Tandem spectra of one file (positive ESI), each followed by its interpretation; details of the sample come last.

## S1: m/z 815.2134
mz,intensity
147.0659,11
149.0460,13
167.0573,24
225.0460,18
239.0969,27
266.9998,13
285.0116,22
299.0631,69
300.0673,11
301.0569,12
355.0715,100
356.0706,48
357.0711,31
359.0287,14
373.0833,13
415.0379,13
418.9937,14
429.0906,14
Reads as siloxane background ion. RT 9.5 min.

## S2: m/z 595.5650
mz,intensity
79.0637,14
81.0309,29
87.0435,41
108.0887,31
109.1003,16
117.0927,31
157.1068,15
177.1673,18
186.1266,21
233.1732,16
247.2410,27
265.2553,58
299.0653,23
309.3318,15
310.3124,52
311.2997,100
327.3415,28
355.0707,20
Best ion formula, uncertain: C38H75O4+. Some main peaks are unassigned, so the spectrum may be mixed. RT 9.4 min.

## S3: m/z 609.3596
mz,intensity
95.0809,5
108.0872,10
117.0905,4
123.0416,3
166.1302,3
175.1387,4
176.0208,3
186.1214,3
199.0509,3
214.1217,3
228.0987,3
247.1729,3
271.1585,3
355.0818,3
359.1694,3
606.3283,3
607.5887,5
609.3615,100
No confident match or formula. RT 9.7 min.

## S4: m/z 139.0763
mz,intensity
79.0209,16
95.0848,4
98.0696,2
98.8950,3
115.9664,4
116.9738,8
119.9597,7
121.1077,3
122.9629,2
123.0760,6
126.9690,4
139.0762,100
Best ion formula, uncertain: C8H11O2+. A better scan would help confirm this. RT 9.7 min.

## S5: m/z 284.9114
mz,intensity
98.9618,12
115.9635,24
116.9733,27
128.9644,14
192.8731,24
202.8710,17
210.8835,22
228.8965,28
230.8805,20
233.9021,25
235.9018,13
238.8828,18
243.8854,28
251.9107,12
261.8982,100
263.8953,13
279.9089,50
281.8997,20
Reads as inorganic or metal-containing ion. RT 9.7 min.

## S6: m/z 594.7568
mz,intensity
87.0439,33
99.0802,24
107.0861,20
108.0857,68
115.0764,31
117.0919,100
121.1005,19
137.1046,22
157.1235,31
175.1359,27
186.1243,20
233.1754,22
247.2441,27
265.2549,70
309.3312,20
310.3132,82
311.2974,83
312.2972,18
By mass alone: 157.1235 C9H17O2+, 117.0919 C6H13O2+, 115.0764 C6H11O2+, 107.0861 C8H11+, 87.0439 C4H7O2+. RT 9.4 min.

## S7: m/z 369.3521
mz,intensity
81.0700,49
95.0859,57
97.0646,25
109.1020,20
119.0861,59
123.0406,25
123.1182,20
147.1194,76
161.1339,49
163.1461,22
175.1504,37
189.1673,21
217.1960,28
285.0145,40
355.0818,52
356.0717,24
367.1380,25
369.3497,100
By mass alone: 161.1339 C12H17+, 123.1182 C9H15+, 119.0861 C9H11+, 109.1020 C8H13+, 95.0859 C7H11+, 81.0700 C6H9+. RT 9.6 min.

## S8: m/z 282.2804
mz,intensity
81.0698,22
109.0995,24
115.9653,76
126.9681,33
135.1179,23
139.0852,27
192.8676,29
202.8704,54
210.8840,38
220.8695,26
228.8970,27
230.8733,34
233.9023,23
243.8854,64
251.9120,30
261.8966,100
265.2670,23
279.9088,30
By mass alone: 81.0698 C6H9+. RT 9.7 min.

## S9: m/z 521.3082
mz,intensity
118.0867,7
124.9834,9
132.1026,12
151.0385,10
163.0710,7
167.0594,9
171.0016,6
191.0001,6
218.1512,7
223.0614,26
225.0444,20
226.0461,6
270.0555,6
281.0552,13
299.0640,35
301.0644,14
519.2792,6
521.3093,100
Reads as siloxane background ion. A better scan would help confirm this. RT 9.6 min.

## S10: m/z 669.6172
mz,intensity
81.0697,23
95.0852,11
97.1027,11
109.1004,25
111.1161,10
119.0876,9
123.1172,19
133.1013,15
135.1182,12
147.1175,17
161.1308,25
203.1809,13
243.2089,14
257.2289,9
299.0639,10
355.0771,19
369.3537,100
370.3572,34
Tentatively CCCCCCC(O)CCCCCCCCCCC(=O)OC1CCC2(C)C(=CCC3C2CCC2(C)C(C(C)CCCC(C)C)CCC32)C1 or a related isomer (C45H80O3, [M+H]+). RT 9.7 min.
Candidates for C45H80O3 [M+H]+, with the chance of each: CCCCCCC(O)CCCCCCCCCCC(=O)OC1CCC2(C)C(=CCC3C2CCC2(C)C(C(C)CCCC(C)C)CCC32)C1, p=0.07 | CC(C)CCCC(C)C1CCC2C3CC=C4CC(OC(=O)CCCCCCCCCCCCCCCCCO)CCC4(C)C3CCC12C, p=0.07 | other, p=0.86
Peak assignments: 81.0697 C6H9+ | 95.0852 C7H11+ | 123.1172 C9H15+ | 133.1013 C10H13+ | 135.1182 C10H15+ | 147.1175 C11H15+ | 203.1809 C15H23+ | 369.3537 C27H45+

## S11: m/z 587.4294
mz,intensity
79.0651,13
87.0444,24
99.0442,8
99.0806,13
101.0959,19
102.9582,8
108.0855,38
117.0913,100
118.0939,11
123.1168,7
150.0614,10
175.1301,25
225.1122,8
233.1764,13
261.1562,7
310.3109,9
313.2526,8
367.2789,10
By mass alone: 123.1168 C9H15+, 87.0444 C4H7O2+. RT 9.4 min.

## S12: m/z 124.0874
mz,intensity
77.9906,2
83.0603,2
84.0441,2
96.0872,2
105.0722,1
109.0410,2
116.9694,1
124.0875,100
Best ion formula, uncertain: C6H10N3+. A better scan would help confirm this. RT 9.7 min.

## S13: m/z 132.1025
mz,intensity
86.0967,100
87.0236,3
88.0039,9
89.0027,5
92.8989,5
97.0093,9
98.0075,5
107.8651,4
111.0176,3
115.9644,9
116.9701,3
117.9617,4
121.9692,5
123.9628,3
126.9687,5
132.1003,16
Tentatively Leucine, CC(C)CC(N)C(=O)O or a related isomer (C6H13NO2, [M+H]+). Class: Carboxylic acids and derivatives. A better scan would help confirm this. RT 9.8 min.
Candidates for C6H13NO2 [M+H]+, with the chance of each: Leucine, CC(C)CC(N)C(=O)O, p=0.64 | Isoleucine, CCC(C)C(N)C(=O)O, p=0.05 | other, p=0.31
Peak assignments: 86.0967 C5H12N+ (CH2O2 lost)

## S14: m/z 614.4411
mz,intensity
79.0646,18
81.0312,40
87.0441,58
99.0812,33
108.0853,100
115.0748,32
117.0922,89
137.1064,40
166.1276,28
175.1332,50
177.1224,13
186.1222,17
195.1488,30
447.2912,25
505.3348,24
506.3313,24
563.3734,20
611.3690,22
By mass alone: 117.0922 C6H13O2+, 99.0812 C6H11O+, 87.0441 C4H7O2+. RT 9.6 min.

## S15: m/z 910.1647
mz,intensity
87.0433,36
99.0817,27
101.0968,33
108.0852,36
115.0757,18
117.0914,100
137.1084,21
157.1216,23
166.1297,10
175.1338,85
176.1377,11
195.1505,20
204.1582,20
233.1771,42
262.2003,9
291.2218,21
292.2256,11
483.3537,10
By mass alone: 137.1084 C8H13N2+, 101.0968 C6H13O+, 99.0817 C6H11O+. RT 9.6 min.

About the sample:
Source: Homo sapiens
Acquired on: maXis
Clinical group: rotavirus vaccine responder
Extract: 90% ethanol
Cesarean delivery: No
Treatment: antibiotic use: Never
Material: stool
Study: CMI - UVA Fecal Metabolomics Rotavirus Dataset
